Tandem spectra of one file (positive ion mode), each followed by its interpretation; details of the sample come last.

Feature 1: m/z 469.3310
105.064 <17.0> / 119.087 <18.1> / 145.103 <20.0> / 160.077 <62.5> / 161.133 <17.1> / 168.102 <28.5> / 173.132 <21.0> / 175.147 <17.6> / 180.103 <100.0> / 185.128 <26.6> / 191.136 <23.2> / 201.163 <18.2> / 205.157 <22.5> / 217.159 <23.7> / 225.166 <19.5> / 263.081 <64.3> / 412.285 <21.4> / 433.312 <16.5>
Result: Ion formula C30H45O4+; adduct and structure open. This scan alone may not settle the call. Much of the strong signal is not assigned to this ion. Observed at 392 s.

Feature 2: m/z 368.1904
105.071 <12.5> <C5H13S+> / 107.084 <11.6> <C8H11+> / 117.070 <24.3> <C9H9+> / 119.086 <14.3> <C9H11+> / 121.100 <11.5> <C9H13+> / 129.069 <13.6> <C10H9+> / 131.014 <11.5> <C5H7O2S+> / 131.084 <15.1> <C10H11+> / 132.012 <100.0> <C4H6NO2S+> / 146.027 <18.9> <C5H8NO2S+> / 160.042 <13.9> <C6H10NO2S+> / 161.133 <12.8> / 187.147 <14.4> <C14H19+> / 193.103 <13.6> <C12H17S+> / 262.162 <20.9> <C16H24NS+> / 308.167 <55.9> <C17H26NO2S+ (C2H4O2 lost)> / 322.185 <43.2> <C18H28NO2S+ (CH2O2 lost)> / 368.190 <15.9> <C19H30NO4S+ (precursor)>
Result: Ion C19H30NO4S+, likely [M+H]+ of C19H29NO4S; structure open. This scan alone may not settle the call. (p = 0.84). Observed at 394 s.

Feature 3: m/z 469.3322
121.099 <33.0> <C9H13+> / 135.115 <32.0> <C10H15+> / 143.085 <42.3> <C11H11+> / 145.101 <39.7> <C11H13+> / 159.117 <43.6> <C12H15+> / 161.130 <35.2> <C12H17+> / 163.147 <41.5> <C12H19+> / 168.104 <31.7> / 175.150 <35.2> / 180.101 <100.0> / 181.100 <31.5> <C14H13+> / 185.132 <77.1> <C14H17+> / 187.149 <66.8> <C14H19+> / 189.163 <38.2> <C14H21+> / 199.148 <43.8> <C15H19+> / 201.164 <59.6> <C15H21+> / 249.154 <37.1> / 405.315 <40.4> <C29H41O+ (CH2O2 + H2O lost)>
Result: Tentative composition C30H45O4+. (p = 0.84). Observed at 395 s.

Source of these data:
The study covers: Homo sapiens, Rattus norvegicus
MS platform: maXis
Preparation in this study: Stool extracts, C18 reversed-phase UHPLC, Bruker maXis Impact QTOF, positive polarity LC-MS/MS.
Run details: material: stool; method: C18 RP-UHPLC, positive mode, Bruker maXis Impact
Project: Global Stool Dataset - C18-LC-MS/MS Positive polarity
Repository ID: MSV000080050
